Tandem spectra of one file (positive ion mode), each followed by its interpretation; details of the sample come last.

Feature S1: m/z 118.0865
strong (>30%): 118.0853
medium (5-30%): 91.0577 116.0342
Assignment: Ion formula probably C5H12NO2+. This scan alone may not settle the call. tR 184 s.

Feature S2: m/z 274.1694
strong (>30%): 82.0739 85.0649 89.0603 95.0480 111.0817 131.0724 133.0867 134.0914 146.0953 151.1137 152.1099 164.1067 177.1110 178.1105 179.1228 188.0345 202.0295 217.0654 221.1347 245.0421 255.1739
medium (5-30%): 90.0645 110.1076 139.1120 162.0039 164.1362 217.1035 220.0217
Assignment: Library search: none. No formula scored well. Fragments with one fitting formula: 111.0817 C7H11O+. tR 178 s.

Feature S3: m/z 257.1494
strong (>30%): 111.0796 [C7H11O+] 129.0669 [C5H9N2O2+] 257.1457
medium (5-30%): 83.0565 86.0486 89.0581 92.9664 101.0708 [C4H9N2O+] 102.0765 115.0342 128.1057 [C7H14NO+] 129.0880 130.0512 [C5H8NO3+] 130.0668 145.1190 147.0757 [C5H11N2O3+] 147.1366 [C8H19O2+] 168.0740 177.0986 181.1237 [C11H17O2+ loss of CH4N2O2] 197.0705 199.0680 212.0137 216.9570 221.0608 231.9924 239.1431 241.0999
Assignment: C12H21N2O4+; most likely C12H20N2O4 as [M+H]+. No structure assigned. Likely class: Carboxylic acids and derivatives. This scan alone may not settle the call. tR 178 s.
Candidates for C12H20N2O4 [M+H]+, with the chance of each: 0.12 N(2)-[(2E)-3-methylhex-2-enoyl]-glutamine, CCCC(C)=CC(=O)NC(CCC(N)=O)C(=O)O | 0.09 5-amino-2-(hept-2-enoylamino)-5-oxopentanoic acid, CCCCC=CC(=O)NC(CCC(N)=O)C(=O)O (in silico) | 0.79 something else

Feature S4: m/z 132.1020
strong (>30%): 86.0969 [C5H12N+ loss of CH2O2] 132.1019 [C6H14NO2+ precursor]
medium (5-30%): 75.0300 86.0302 106.8673 115.0555
Assignment: C6H14NO2+; most likely C6H13NO2 as [M+H]+. No structure assigned. Likely class: Carboxylic acids and derivatives. tR 151 s.
Candidates for C6H13NO2 [M+H]+, with the chance of each: 0.30 Isoleucine, CCC(C)C(N)C(=O)O | 0.04 Leucine, CC(C)CC(N)C(=O)O | 0.66 something else

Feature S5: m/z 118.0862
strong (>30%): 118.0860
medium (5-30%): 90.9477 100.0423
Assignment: Ion formula probably C5H12NO2+. This scan alone may not settle the call. tR 143 s.

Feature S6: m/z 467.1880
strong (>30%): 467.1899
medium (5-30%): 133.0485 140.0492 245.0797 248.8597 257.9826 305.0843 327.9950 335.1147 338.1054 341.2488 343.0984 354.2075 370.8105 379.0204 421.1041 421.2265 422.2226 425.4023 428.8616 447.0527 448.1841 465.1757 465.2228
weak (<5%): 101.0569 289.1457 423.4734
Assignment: Ion formula probably C21H32NaO10+. This ion alone may not settle the call. Much of the strong signal is not assigned to this ion. tR 155 s.

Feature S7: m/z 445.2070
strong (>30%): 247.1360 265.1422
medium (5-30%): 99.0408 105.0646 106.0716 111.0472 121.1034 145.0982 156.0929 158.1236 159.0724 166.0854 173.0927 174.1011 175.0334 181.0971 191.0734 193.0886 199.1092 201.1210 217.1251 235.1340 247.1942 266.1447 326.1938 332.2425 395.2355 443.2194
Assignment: C21H33O10+; most likely C21H32O10 as [M+H]+. No structure assigned. Much of the strong signal is not assigned to this ion. tR 155 s.

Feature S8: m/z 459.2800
strong (>30%): 89.0596 [C4H9O2+ (*CCOCCO)] 133.0851 [C6H13O3+ (*CCOCCOCCO)] 177.1113 [C8H17O4+ (*CCOCCOCCOCCO)] 459.2798 [C20H43O11+ precursor]
medium (5-30%): 83.9265 87.0454 [C4H7O2+] 117.0923 [C6H13O2+] 118.0902 134.0905 134.9190 135.1061 175.0963 [C8H15O4+] 177.9805 181.0460 195.1246 221.0282 [C7H9O8+] 221.1403 239.0844 239.1496 [C10H23O6+ (*OCCOCCOCCOCCOCCO)] 265.1621 [C12H25O6+ (*CCOCCOCCOCCOCCOCCO)] 291.1295 319.2228 327.2010 [C14H31O8+ (*OCCOCCOCCOCCOCCOCCOCCO)] 372.2409 415.2579 424.2381 428.1778 454.5393
Assignment: Likely decaethylene glycol, OCCOCCOCCOCCOCCOCCOCCOCCOCCOCCO (C20H42O11, [M+H]+). Likely class: Organooxygen compounds. tR 167 s.
Candidates for C20H42O11 [M+H]+, with the chance of each: 0.83 decaethylene glycol, OCCOCCOCCOCCOCCOCCOCCOCCOCCOCCO | 0.17 something else

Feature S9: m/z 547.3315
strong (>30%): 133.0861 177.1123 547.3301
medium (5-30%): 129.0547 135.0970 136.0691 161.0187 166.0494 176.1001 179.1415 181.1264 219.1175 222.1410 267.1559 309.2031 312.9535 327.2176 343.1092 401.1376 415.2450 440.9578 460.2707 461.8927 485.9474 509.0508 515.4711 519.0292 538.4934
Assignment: Likely dodecaethylene glycol, OCCOCCOCCOCCOCCOCCOCCOCCOCCOCCOCCOCCO (C24H50O13, [M+H]+). Much of the strong signal is not assigned to this ion. tR 179 s.

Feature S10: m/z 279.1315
strong (>30%): 279.1307 [C12H20N2NaO4+ precursor]
medium (5-30%): 87.0436 [C4H7O2+] 101.0588 [C5H9O2+] 149.0195 [C6H6NaO3+] 151.0477 [C5H8N2NaO2+] 152.0304 [C5H7NNaO3+] 165.0544 [C9H9O3+] 165.9034 169.0580 [C5H10N2NaO3+] 177.0245 181.0526 183.0954 202.0465 222.0136 233.1306 236.1499 243.1569 262.1080
weak (<5%): 175.1017 261.2462 265.2390
Assignment: C12H20N2NaO4+; most likely C12H20N2O4 as [M+Na]+. No structure assigned. This scan alone may not settle the call. tR 177 s.

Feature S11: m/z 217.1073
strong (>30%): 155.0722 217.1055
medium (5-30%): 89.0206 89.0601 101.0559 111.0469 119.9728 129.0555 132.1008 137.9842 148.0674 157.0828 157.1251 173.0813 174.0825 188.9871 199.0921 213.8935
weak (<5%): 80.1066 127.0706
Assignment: Ion formula probably C9H14N4NaO+. tR 172 s.

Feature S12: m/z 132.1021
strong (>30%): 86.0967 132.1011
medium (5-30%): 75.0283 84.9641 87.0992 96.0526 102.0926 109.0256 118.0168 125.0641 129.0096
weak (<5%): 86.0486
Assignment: C6H14NO2+; most likely C6H13NO2 as [M+H]+. No structure assigned. tR 163 s.

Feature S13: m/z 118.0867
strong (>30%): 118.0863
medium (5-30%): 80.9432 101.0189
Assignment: Ion formula probably C5H12NO2+. This scan alone may not settle the call. tR 182 s.

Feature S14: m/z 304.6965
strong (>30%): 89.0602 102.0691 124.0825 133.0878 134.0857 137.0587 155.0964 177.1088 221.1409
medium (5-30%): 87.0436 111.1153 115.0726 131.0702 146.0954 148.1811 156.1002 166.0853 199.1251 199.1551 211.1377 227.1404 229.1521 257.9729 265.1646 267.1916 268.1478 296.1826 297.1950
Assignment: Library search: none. No formula scored well. Fragments with one fitting formula: 89.0602 C4H9O2+, 87.0436 C4H7O2+. Commonly read as 89.0602 (polyethylene glycol unit), though other structures fit. tR 182 s.

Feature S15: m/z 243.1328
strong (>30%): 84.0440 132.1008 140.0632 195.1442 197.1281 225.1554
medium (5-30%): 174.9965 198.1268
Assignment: Ion formula C11H19N2O4+; adduct and structure open. This scan alone may not settle the call. tR 141 s.

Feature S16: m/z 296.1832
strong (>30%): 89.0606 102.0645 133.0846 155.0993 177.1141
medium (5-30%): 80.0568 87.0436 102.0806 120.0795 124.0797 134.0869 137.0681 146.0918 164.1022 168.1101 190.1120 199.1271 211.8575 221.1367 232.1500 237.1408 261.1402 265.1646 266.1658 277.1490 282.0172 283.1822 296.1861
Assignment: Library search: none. Ranked ion formulas (unconfirmed): C16H26NO4+ (score 0.11, explains 41%). Fragments with one fitting formula: 89.0606 C4H9O2+, 87.0436 C4H7O2+. Commonly read as 89.0606 (polyethylene glycol unit), though other structures fit. tR 182 s.

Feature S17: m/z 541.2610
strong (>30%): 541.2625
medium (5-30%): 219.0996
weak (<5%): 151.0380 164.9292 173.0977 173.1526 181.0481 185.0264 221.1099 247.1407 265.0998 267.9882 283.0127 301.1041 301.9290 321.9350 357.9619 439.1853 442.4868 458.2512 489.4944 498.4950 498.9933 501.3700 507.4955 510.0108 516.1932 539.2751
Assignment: Ion formula probably C22H46KO12+. This ion alone may not settle the call. tR 171 s.

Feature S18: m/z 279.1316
strong (>30%): 279.1313 [C12H20N2NaO4+ precursor]
medium (5-30%): 87.0454 [C4H7O2+] 111.0776 [C5H12NaO+] 117.0729 117.0923 [C6H13O2+] 123.1153 125.0219 149.0209 [C6H6NaO3+] 149.0957 [C10H13O+] 150.0892 [C7H13NNaO+] 151.0439 152.0282 169.0574 [C5H10N2NaO3+] 170.0552 200.0313 218.1006 227.0416 233.1324 250.1060 [C11H17NNaO4+ loss of CH3N] 262.1096 265.1129
weak (<5%): 105.0707 [C8H9+] 108.1287 155.0811 [C7H11N2O2+] 167.0294 230.0890 258.8325 263.1131
Assignment: C12H20N2NaO4+; most likely C12H20N2O4 as [M+Na]+. No structure assigned. Likely class: Carboxylic acids and derivatives. This scan alone may not settle the call. tR 175 s.

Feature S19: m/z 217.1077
strong (>30%): 155.0690 [C8H11O3+ loss of C2H6O2] 173.0813 [C8H13O4+ loss of C2H4O] 217.1072 [C10H17O5+ precursor]
medium (5-30%): 101.0598 [C5H9O2+] 111.0444 [C6H7O2+] 129.0547 [C6H9O3+ loss of C4H8O2] 174.0884
weak (<5%): 83.0456 89.0592 [C4H9O2+] 105.0340 [C7H5O+] 107.9696 112.0485 113.0620 127.0751 [C7H11O2+ loss of C3H6O3] 130.0563 137.0541 141.8640 142.0724 156.0758 169.9917 174.2163 189.1020 194.7695 197.0762 199.0979 [C10H15O4+ loss of H2O] 199.1242 200.0988 210.9731
Assignment: Ion formula probably C10H17O5+. tR 169 s.
Candidates, with the chance of each: 0.09 Lactone G (AA-DEG), O=C1CCCCC(=O)OCCOCCO1 as [M+H]+ | 0.03 bis(2-hydroxyethyl) hexanedioate, O=C(CCCCC(=O)OCCO)OCCO as [M+H-H2O]+ | 0.88 something else

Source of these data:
Species: Homo sapiens
Instrument: maXis
Time: week 4
Method: C18 positive ESI, maXis Q-TOF
Material: skin swab, Armpit
Clinical group: healthy
Treatment: common beauty products applied
Title: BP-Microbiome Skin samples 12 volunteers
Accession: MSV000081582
